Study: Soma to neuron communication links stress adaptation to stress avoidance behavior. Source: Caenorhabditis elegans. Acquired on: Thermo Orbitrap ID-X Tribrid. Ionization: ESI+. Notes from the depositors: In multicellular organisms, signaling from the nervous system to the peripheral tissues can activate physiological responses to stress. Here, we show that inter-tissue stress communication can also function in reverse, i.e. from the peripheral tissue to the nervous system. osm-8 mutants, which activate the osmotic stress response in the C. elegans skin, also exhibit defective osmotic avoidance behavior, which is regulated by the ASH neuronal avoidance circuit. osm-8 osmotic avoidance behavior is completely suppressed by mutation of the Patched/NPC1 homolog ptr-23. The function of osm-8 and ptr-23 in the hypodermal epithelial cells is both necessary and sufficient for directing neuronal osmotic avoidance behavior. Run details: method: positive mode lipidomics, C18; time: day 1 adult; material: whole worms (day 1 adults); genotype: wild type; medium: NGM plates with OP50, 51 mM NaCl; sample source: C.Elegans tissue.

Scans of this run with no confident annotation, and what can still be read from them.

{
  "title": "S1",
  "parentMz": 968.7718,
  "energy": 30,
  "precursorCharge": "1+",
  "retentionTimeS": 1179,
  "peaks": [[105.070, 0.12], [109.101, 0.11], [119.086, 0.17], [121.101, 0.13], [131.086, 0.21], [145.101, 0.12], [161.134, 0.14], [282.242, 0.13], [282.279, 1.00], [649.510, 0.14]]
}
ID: Best ion formula, uncertain: C63H102NO6+. This scan alone may not settle the call.
Peak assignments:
  105.070 C8H9+
  109.101 C8H13+
  119.086 C9H11+
  121.101 C9H13+
  131.086 C10H11+
  145.101 C11H13+
  282.242 C17H32NO2+
  282.279 C18H36NO+

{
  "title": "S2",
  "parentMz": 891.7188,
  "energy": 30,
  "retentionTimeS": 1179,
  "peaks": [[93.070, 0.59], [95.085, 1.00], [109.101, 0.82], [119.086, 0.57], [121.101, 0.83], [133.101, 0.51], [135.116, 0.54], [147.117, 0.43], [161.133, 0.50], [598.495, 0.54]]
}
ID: Best ion formula, uncertain: C56H95N2O6+. This ion alone may not settle the call.
Peak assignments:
  93.070 C7H9+
  95.085 C7H11+
  109.101 C8H13+
  119.086 C9H11+
  121.101 C9H13+
  133.101 C10H13+
  135.116 C10H15+
  147.117 C11H15+
  161.133 C12H17+
  598.495 C39H66O4+•

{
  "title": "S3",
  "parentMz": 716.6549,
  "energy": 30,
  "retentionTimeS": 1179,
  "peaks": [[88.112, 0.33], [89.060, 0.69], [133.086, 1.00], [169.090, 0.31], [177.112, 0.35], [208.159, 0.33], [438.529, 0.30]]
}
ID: Best ion formula, uncertain: C46H86NO4+. The call may need more than this one scan.

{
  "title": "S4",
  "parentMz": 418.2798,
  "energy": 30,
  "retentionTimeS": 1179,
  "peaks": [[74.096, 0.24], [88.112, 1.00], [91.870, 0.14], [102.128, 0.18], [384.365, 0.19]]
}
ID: Best ion formula, uncertain: C21H40NO7+. This scan alone may not settle the call. The spectrum may be mixed.
Peak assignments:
  74.096 C4H12N+
  88.112 C5H14N+
  102.128 C6H16N+

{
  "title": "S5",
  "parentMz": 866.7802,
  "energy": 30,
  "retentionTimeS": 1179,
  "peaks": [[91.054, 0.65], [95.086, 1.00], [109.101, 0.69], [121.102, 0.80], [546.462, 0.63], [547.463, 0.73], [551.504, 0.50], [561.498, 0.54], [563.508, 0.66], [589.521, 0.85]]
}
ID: Best ion formula, uncertain: C53H104NO7+. The spectrum may be mixed.
Peak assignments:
  91.054 C7H7+
  95.086 C7H11+
  109.101 C8H13+
  121.102 C9H13+

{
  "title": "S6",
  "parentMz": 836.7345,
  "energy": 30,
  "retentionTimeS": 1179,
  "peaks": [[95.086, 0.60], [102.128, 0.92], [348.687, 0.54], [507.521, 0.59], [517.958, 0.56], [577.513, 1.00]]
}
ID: Best ion formula, uncertain: C51H98NO7+. This scan alone may not settle the call.

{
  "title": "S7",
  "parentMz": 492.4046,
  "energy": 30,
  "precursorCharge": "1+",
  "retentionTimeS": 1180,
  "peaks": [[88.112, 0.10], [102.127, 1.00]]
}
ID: Best ion formula, uncertain: C30H54NO4+.
Peak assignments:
  88.112 C5H14N+
  102.127 C6H16N+

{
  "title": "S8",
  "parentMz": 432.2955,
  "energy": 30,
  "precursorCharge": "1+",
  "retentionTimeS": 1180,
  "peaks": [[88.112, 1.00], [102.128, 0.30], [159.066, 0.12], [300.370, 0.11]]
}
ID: Best ion formula, uncertain: C22H42NO7+. The spectrum may be mixed.
Peak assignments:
  88.112 C5H14N+
  102.128 C6H16N+
  159.066 C7H11O4+
Ranked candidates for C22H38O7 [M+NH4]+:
  Ascorbyl palmitate, CCCCCCCCCCCCCCCC(=O)OCC(O)C1OC(=O)C(O)=C1O 14%
  none of these 86%
